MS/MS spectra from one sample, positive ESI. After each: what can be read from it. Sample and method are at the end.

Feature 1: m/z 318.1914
83.049 [9%] = C5H7O+
93.070 [15%] = C7H9+
97.064 [11%] = C6H9O+
99.044 [100%] = C5H7O2+
101.060 [10%] = C5H9O2+
107.049 [33%] = C7H7O+
108.052 [19%]
123.080 [18%]
125.060 [31%] = C7H9O2+ loss of C8H19NO4
137.096 [20%] = C9H13O+ loss of C6H15NO5
165.091 [53%] = C10H13O2+ loss of C5H15NO4
183.101 [47%] = C10H15O3+ loss of C5H13NO3
226.155 [13%]
283.154 [34%] = C15H23O5+ loss of H2O + NH3
ID: C15H28NO6+; most likely C15H24O6 as [M+NH4]+. No structure assigned. Retention 189 s.

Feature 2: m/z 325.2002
93.070 [6%] = C7H9+
95.049 [8%] = C6H7O+
97.065 [5%] = C6H9O+
99.044 [12%] = C5H7O2+
109.065 [8%] = C7H9O+
111.080 [6%] = C7H11O+
123.080 [8%]
135.080 [7%]
161.096 [5%] = C11H13O+ loss of C7H16O4
165.091 [6%] = C10H13O2+ loss of C8H16O3
181.049 [13%] = C9H9O4+ loss of C9H20O
289.143 [9%]
307.153 [10%]
325.199 [100%] = C18H29O5+ precursor
ID: C18H29O5+; most likely C18H28O5 as [M+H]+. No structure assigned. This scan alone may not settle the call. Retention 189 s.

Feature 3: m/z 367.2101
93.070 [2%] = C7H9+
99.044 [6%] = C5H7O2+
107.086 [2%] = C8H11+
109.065 [2%] = C7H9O+
123.080 [2%]
135.080 [2%]
165.091 [2%] = C10H13O2+
205.122 [2%] = C13H17O2+ loss of C7H14O4
251.126 [3%]
309.167 [2%]
331.190 [2%] = C20H27O4+ loss of 2 H2O
349.161 [2%]
349.199 [10%]
367.210 [100%] = C20H31O6+ precursor
ID: Composition C20H31O6+; not identified further. This scan alone may not settle the call. Retention 190 s.

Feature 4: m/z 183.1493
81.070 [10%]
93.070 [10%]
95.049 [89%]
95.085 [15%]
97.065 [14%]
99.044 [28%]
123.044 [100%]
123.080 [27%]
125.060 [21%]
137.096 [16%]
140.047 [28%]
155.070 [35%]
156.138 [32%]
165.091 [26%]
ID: Tentative composition C10H19N2O+. This scan alone may not settle the call. Some main peaks are unassigned, so the spectrum may be mixed. Retention 196 s.

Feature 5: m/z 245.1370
79.054 [21%] = C6H7+ loss of C6H14O5
97.065 [35%] = C6H9O+ loss of C6H12O4
97.101 [6%] = C7H13+ loss of C5H8O5
107.086 [6%] = C8H11+ loss of C4H10O5
115.075 [11%] = C6H11O2+ loss of C6H10O3
125.060 [29%] = C7H9O2+ loss of C5H12O3
125.096 [30%]
135.080 [5%]
143.070 [100%] = C7H11O3+ loss of C5H10O2
143.107 [5%] = C8H15O2+ loss of C4H6O3
161.081 [9%] = C7H13O4+ loss of C5H8O
171.102 [8%] = C9H15O3+ loss of C3H6O2
189.112 [10%] = C9H17O4+ loss of C3H4O
245.137 [26%] = C12H21O5+ precursor
ID: Tentative composition C12H21O5+. This ion alone may not settle the call. Retention 196 s.

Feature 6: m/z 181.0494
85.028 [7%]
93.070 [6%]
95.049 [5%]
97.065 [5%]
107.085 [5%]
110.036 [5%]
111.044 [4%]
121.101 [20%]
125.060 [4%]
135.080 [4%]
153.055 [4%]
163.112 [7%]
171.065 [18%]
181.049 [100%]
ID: Composition C9H9O4+; not identified further. Retention 198 s.

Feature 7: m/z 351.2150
93.070 [2%] = C7H9+
95.049 [2%] = C6H7O+
99.044 [2%] = C5H7O2+
107.085 [1%] = C8H11+
109.065 [2%] = C7H9O+
123.080 [2%]
149.096 [2%] = C10H13O+
235.094 [10%] = C11H16NaO4+ loss of C7H16O
251.125 [3%] = C12H20NaO4+ loss of C6H12O
277.105 [2%]
293.136 [2%] = C14H22NaO5+ loss of C4H10
333.168 [2%]
333.204 [7%] = C18H30NaO4+ loss of H2O
351.214 [100%] = C18H32NaO5+ precursor
ID: Tentative composition C18H32NaO5+. Retention 206 s.

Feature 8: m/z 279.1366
81.070 [12%] = C6H9+ loss of C13H10O2
107.049 [15%] = C7H7O+ loss of C12H12O
107.086 [11%] = C8H11+ loss of C11H8O2
109.065 [25%] = C7H9O+ loss of C12H10O
117.070 [13%] = C9H9+ loss of C10H10O2
135.080 [19%]
149.096 [12%] = C10H13O+ loss of C9H6O
199.075 [13%] = C13H11O2+ loss of C6H8
211.075 [68%] = C14H11O2+ loss of C5H8
225.091 [48%] = C15H13O2+ loss of C4H6
237.091 [68%] = C16H13O2+ loss of C3H6
243.138 [18%]
261.148 [17%]
279.136 [100%] = C19H19O2+ precursor
ID: Tentative composition C19H19O2+. Retention 208 s.
Possible structures (probability): Oc1ccc2cc1Oc1ccc(cc1)CCC(O)CCC=C2 as [M+H-H2O]+ (in silico) 0.05 | Oc1ccc2cc1Oc1ccc(cc1)CCC=CC=CC2 as [M+H]+ 0.04 | Oc1ccc2cc1Oc1ccc(cc1)CCC=CC(O)CC2 as [M+H-H2O]+ 0.03 | not listed 0.88

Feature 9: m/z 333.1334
99.044 [67%] = C5H7O2+
107.086 [62%] = C8H11+
109.065 [83%] = C7H9O+
119.086 [62%] = C9H11+
121.065 [59%] = C8H9O+
123.080 [60%]
135.080 [77%]
137.060 [84%] = C8H9O2+ loss of C10H12O4
145.101 [59%] = C11H13+ loss of C7H8O6
149.096 [65%] = C10H13O+ loss of C8H8O5
167.070 [100%] = C9H11O3+ loss of C9H10O3
205.122 [62%] = C13H17O2+ loss of C5H4O4
315.196 [68%]
333.129 [87%] = C18H21O6+ precursor
ID: Tentative composition C18H21O6+. This scan alone may not settle the call. Retention 211 s.

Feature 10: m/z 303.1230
81.070 [6%] = C6H9+
91.054 [15%] = C7H7+
93.070 [10%] = C7H9+
95.085 [16%] = C7H11+
109.101 [100%] = C8H13+ loss of C9H6O5
111.080 [5%] = C7H11O+ loss of C10H8O4
119.085 [48%] = C9H11+ loss of C8H8O5
137.060 [5%] = C8H9O2+ loss of C9H10O3
137.096 [40%] = C9H13O+ loss of C8H6O4
147.080 [14%] = C10H11O+ loss of C7H8O4
155.106 [37%] = C9H15O2+ loss of C8H4O3
165.091 [12%] = C10H13O2+ loss of C7H6O3
173.117 [93%]
183.102 [11%] = C10H15O3+ loss of C7H4O2
ID: Tentative composition C17H19O5+. This scan alone may not settle the call. Retention 212 s.

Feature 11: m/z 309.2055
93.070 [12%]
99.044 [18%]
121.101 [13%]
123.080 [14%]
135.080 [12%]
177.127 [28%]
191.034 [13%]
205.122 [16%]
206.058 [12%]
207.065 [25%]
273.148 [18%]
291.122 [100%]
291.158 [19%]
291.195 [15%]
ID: Tentative composition C18H29O4+. Retention 216 s.

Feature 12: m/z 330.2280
123.080 [13%]
139.075 [10%] = C8H11O2+ loss of C9H21NO3
141.091 [17%] = C8H13O2+ loss of C9H19NO3
151.075 [8%] = C9H11O2+ loss of C8H21NO3
153.091 [6%] = C9H13O2+ loss of C8H19NO3
157.086 [13%] = C8H13O3+ loss of C9H19NO2
158.081 [8%] = C7H12NO3+ loss of C10H20O2
167.107 [6%] = C10H15O2+ loss of C7H17NO3
169.086 [100%] = C9H13O3+ loss of C8H19NO2
249.148 [19%] = C15H21O3+ loss of C2H11NO2
267.160 [16%] = C15H23O4+ loss of C2H9NO
295.153 [7%]
313.164 [20%]
315.084 [13%]
ID: C17H32NO5+; most likely C17H28O5 as [M+NH4]+. No structure assigned. Retention 216 s.

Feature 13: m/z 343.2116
81.070 [27%] = C6H9+
83.049 [22%] = C5H7O+
93.070 [22%] = C7H9+
95.086 [35%] = C7H11+
97.101 [19%] = C7H13+
99.044 [21%] = C5H7O2+
107.085 [31%] = C8H11+
109.065 [41%] = C7H9O+
125.096 [33%]
133.028 [27%] = C8H5O2+
137.060 [45%] = C8H9O2+
166.062 [33%] = C9H10O3+•
181.049 [100%] = C9H9O4+ loss of C9H22O2
325.143 [18%]
ID: Tentative composition C18H31O6+. This ion alone may not settle the call. Retention 218 s.

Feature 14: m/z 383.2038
93.070 [31%] = C7H9+
97.065 [37%] = C6H9O+
99.044 [33%] = C5H7O2+
123.041 [61%] = C5H8NaO2+
139.075 [43%] = C8H11O2+
167.070 [36%] = C9H11O3+
263.105 [36%]
291.102 [36%]
337.107 [54%]
351.123 [52%]
352.131 [34%]
353.102 [44%]
368.125 [47%]
383.202 [100%] = C18H32NaO7+ precursor
ID: C18H32NaO7+; most likely C18H32O7 as [M+Na]+. No structure assigned. This ion alone may not settle the call. Retention 218 s.

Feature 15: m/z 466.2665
81.070 [23%] = C6H9+
95.086 [22%] = C7H11+
97.101 [41%] = C7H13+
123.080 [61%]
125.096 [90%]
151.075 [50%] = C9H11O2+
189.112 [68%] = C9H17O4+
227.128 [77%] = C12H19O4+
243.122 [23%] = C12H19O5+
245.138 [100%] = C12H21O5+
261.133 [21%] = C12H21O6+
287.149 [50%] = C14H23O6+ loss of C7H17NO4
413.217 [38%] = C21H33O8+ loss of 2 H2O + NH3
431.229 [34%]
ID: Tentative composition C21H40NO10+. Retention 224 s.

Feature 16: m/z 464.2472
93.070 [15%] = C7H9+
97.101 [23%] = C7H13+
111.080 [17%] = C7H11O+
125.096 [29%]
139.075 [100%] = C8H11O2+
167.070 [53%] = C9H11O3+
171.102 [11%] = C9H15O3+
189.112 [32%] = C9H17O4+
227.128 [72%] = C12H19O4+
241.107 [16%] = C12H17O5+
245.138 [56%] = C12H21O5+
259.117 [11%] = C12H19O6+
411.200 [28%] = C21H31O8+ loss of 2 H2O + NH3
429.211 [46%] = C21H33O9+ loss of H2O + NH3
ID: Tentative composition C21H38NO10+. Retention 228 s.

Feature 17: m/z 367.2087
81.070 [12%] = C6H9+
93.070 [14%] = C7H9+
95.085 [11%] = C7H11+
99.044 [16%] = C5H7O2+
107.085 [11%] = C8H11+
109.065 [11%] = C7H9O+
123.080 [12%]
125.059 [10%] = C7H9O2+
137.096 [11%] = C9H13O+
163.111 [11%] = C11H15O+
165.091 [12%] = C10H13O2+
275.200 [13%] = C18H27O2+ loss of H5NaO4
349.200 [16%]
367.210 [100%] = C18H32NaO6+ precursor
ID: Tentative composition C18H32NaO6+. This scan alone may not settle the call. Retention 230 s.

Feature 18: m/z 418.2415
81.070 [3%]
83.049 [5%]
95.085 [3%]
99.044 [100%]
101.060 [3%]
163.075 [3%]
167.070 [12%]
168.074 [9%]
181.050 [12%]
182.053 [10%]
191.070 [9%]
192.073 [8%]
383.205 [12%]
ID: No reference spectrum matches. No formula scored well. Precursor loses H2O + NH3 to 383.205. Fragments with one fitting formula: 167.070 C9H11O3+, 99.044 C5H7O2+, 83.049 C5H7O+. Retention 230 s.

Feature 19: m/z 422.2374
83.086 [31%] = C6H11+
97.101 [29%] = C7H13+
111.080 [19%] = C7H11O+
125.096 [49%]
143.070 [58%] = C7H11O3+
175.096 [33%] = C8H15O4+
189.112 [58%] = C9H17O4+
199.096 [28%] = C10H15O4+
213.112 [46%] = C11H17O4+
217.107 [57%] = C10H17O5+
227.128 [100%] = C12H19O4+ loss of C7H17NO5
231.122 [49%] = C11H19O5+ loss of C8H17NO4
245.138 [88%] = C12H21O5+ loss of C7H15NO4
387.201 [61%] = C19H31O8+ loss of H2O + NH3
ID: Tentative composition C19H36NO9+. Retention 231 s.

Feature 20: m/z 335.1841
95.085 [7%] = C7H11+
107.085 [6%] = C8H11+
109.065 [7%] = C7H9O+
123.080 [12%]
125.096 [14%]
135.080 [11%]
149.096 [9%] = C10H13O+ loss of C7H15NaO4
151.075 [11%] = C9H11O2+ loss of C8H17NaO3
167.070 [7%] = C9H11O3+ loss of C8H17NaO2
189.127 [7%] = C13H17O+ loss of C4H11NaO4
277.143 [17%]
277.177 [13%] = C15H26NaO3+ loss of C2H2O2
317.175 [7%]
335.183 [100%] = C17H28NaO5+ precursor
ID: Tentative composition C17H28NaO5+. This scan alone may not settle the call. Retention 232 s.

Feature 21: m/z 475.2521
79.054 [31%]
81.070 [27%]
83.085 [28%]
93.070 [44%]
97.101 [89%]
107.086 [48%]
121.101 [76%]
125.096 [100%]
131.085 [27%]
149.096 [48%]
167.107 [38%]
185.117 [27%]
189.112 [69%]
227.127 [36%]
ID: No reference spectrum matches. Candidate ion formulas, none certain: C23H39O10+ (score 0.65, explains 96%). If C23H39O10+: fragments: 227.127 C12H19O4+, 189.112 C9H17O4+, 185.117 C10H17O3+, 167.107 C10H15O2+, 149.096 C10H13O+, 131.085 C10H11+, 107.086 C8H11+, 97.101 C7H13+, 93.070 C7H9+, 83.085 C6H11+, 81.070 C6H9+, 79.054 C6H7+. Retention 233 s.

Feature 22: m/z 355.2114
79.054 [16%] = C6H7+
83.086 [79%] = C6H11+
93.070 [16%] = C7H9+
97.101 [47%] = C7H13+
107.086 [18%] = C8H11+
111.080 [42%] = C7H11O+
125.096 [59%]
129.091 [19%] = C7H13O2+
139.075 [35%] = C8H11O2+
157.086 [22%] = C8H13O3+ loss of C11H18O3
167.070 [22%] = C9H11O3+ loss of C10H20O3
175.096 [41%] = C8H15O4+ loss of C11H16O2
189.112 [29%] = C9H17O4+ loss of C10H14O2
355.211 [100%] = C19H31O6+ precursor
ID: Tentative composition C19H31O6+. Retention 233 s.

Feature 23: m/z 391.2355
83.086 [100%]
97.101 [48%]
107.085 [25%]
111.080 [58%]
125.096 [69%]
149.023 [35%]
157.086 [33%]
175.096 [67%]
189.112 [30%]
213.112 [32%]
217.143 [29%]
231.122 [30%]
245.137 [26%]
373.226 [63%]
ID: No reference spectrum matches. Candidate ion formulas, none certain: C23H32N2NaO2+ (score 0.09, explains 85%). Fragments with one fitting formula: 157.086 C8H13O3+, 111.080 C7H11O+, 107.085 C8H11+, 97.101 C7H13+, 83.086 C6H11+. Retention 235 s.

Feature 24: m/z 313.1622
81.070 [5%] = C6H9+
93.070 [5%] = C7H9+
97.101 [8%] = C7H13+
107.085 [13%] = C8H11+
125.096 [26%]
133.101 [4%] = C10H13+ loss of C4H13NaO6
143.107 [4%] = C8H15O2+ loss of C6H11NaO4
149.096 [3%] = C10H13O+ loss of C4H13NaO5
151.112 [8%] = C10H15O+ loss of C4H11NaO5
167.106 [3%] = C10H15O2+ loss of C4H11NaO4
189.112 [4%] = C9H17O4+ loss of C5H9NaO2
259.169 [5%]
277.179 [4%]
313.162 [100%] = C14H26NaO6+ precursor
ID: Tentative composition C14H26NaO6+. This ion alone may not settle the call. Retention 235 s.

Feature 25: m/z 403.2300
79.054 [18%] = C6H7+
81.070 [25%] = C6H9+
95.085 [29%] = C7H11+
97.101 [17%] = C7H13+
105.070 [15%] = C8H9+
123.080 [100%]
125.096 [18%]
141.091 [21%] = C8H13O2+
151.075 [35%] = C9H11O2+
169.086 [15%] = C9H13O3+
187.096 [24%] = C9H15O4+
217.143 [31%] = C11H21O4+ loss of C7H15NaO4
243.122 [44%]
385.221 [36%]
ID: C18H36NaO8+; most likely C18H36O8 as [M+Na]+. No structure assigned. This ion alone may not settle the call. Retention 235 s.

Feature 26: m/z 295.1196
81.070 [21%] = C6H9+
95.085 [32%] = C7H11+
99.044 [23%] = C5H7O2+ loss of C10H12O4
107.086 [24%] = C8H11+ loss of C7H8O6
121.101 [27%]
125.060 [37%] = C7H9O2+ loss of C8H10O4
127.112 [24%] = C8H15O+ loss of C7H4O5
163.112 [28%] = C11H15O+ loss of C4H4O5
167.070 [53%] = C9H11O3+ loss of C6H8O3
191.106 [31%] = C12H15O2+ loss of C3H4O4
209.117 [100%] = C12H17O3+ loss of C3H2O3
221.117 [49%] = C13H17O3+ loss of C2H2O3
277.179 [26%]
295.117 [44%] = C15H19O6+ precursor
ID: Tentative composition C15H19O6+. Retention 236 s.
Possible structures for C15H18O6 [M+H]+ (probability): Tutin, C=C(C)C1C2OC(=O)C1C1(O)C3OC3C3(CO3)C1(C)C2O 0.11 | Corianin, C=C(C)C1C2OC(=O)C1C1(O)C3OC3C3(O)COC2C31C 0.04 | not listed 0.85

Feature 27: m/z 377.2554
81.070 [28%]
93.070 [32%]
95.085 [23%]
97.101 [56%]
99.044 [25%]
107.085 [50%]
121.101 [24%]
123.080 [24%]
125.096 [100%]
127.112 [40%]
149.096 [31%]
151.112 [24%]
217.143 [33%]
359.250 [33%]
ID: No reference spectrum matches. No formula scored well. Fragments with one fitting formula: 151.112 C10H15O+, 149.096 C10H13O+, 127.112 C8H15O+, 107.085 C8H11+, 99.044 C5H7O2+, 97.101 C7H13+, 95.085 C7H11+, 93.070 C7H9+, 81.070 C6H9+. Retention 239 s.

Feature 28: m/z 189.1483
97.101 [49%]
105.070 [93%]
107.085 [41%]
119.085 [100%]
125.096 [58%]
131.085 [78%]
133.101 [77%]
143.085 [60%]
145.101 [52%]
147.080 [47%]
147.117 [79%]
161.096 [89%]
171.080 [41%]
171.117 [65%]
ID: C10H21O3+; most likely C10H20O3 as [M+H]+. No structure assigned. Retention 240 s.

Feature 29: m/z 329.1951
83.049 [21%] = C5H7O+
109.101 [22%] = C8H13+
111.044 [86%] = C6H7O2+
111.080 [25%] = C7H11O+
121.101 [27%]
135.117 [35%] = C10H15+ loss of C7H14O6
145.101 [30%] = C11H13+ loss of C6H16O6
153.127 [55%] = C10H17O+ loss of C7H12O5
163.112 [93%] = C11H15O+ loss of C6H14O5
181.122 [100%] = C11H17O2+ loss of C6H12O4
191.106 [76%]
209.117 [32%] = C12H17O3+ loss of C5H12O3
227.128 [76%] = C12H19O4+ loss of C5H10O2
329.194 [77%] = C17H29O6+ precursor
ID: Tentative composition C17H29O6+. This spectrum alone may not be enough to confirm it. Retention 240 s.

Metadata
Source given for the study: Homo sapiens
MS platform: Q Exactive
This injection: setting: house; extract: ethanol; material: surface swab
Project: Homechem LCMS data
